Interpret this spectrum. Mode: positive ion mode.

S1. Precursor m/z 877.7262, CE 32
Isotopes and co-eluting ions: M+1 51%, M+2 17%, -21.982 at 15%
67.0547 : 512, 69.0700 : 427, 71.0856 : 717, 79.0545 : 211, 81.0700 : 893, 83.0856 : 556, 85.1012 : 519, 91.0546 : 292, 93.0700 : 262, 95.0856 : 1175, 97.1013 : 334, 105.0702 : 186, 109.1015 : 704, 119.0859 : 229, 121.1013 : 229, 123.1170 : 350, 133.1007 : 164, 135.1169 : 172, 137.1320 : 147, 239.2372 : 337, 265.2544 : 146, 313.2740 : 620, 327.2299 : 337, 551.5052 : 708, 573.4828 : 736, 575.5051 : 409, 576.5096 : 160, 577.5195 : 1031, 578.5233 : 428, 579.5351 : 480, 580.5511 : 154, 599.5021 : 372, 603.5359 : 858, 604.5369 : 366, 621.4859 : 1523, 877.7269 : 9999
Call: Ion formula probably C55H98NaO6+. Retention 1157 s.
Annotated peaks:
67.0547 = C5H7+
69.0700 = C5H9+
71.0856 = C5H11+
79.0545 = C6H7+
81.0700 = C6H9+
83.0856 = C6H11+
85.1012 = C6H13+
91.0546 = C7H7+
93.0700 = C7H9+
95.0856 = C7H11+
97.1013 = C7H13+
105.0702 = C8H9+
109.1015 = C8H13+
119.0859 = C9H11+
121.1013 = C9H13+
123.1170 = C9H15+
133.1007 = C10H13+
135.1169 = C10H15+
137.1320 = C10H17+
239.2372 = C16H31O+
313.2740 = C19H37O3+
327.2299 = C20H32NaO2+
551.5052 = C35H67O4+
575.5051 = C37H67O4+
577.5195 = C37H69O4+
579.5351 = C37H71O4+
603.5359 = C39H71O4+
621.4859 = C39H66NaO4+
877.7269 = C55H98NaO6+ precursor

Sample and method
Organism or sample type: Homo sapiens
Instrument: Thermo Q Exactive HF-X Orbitrap
Clinical group: normal semen quality
Birth outcome: Not-live birth
Material: seminal plasma
Run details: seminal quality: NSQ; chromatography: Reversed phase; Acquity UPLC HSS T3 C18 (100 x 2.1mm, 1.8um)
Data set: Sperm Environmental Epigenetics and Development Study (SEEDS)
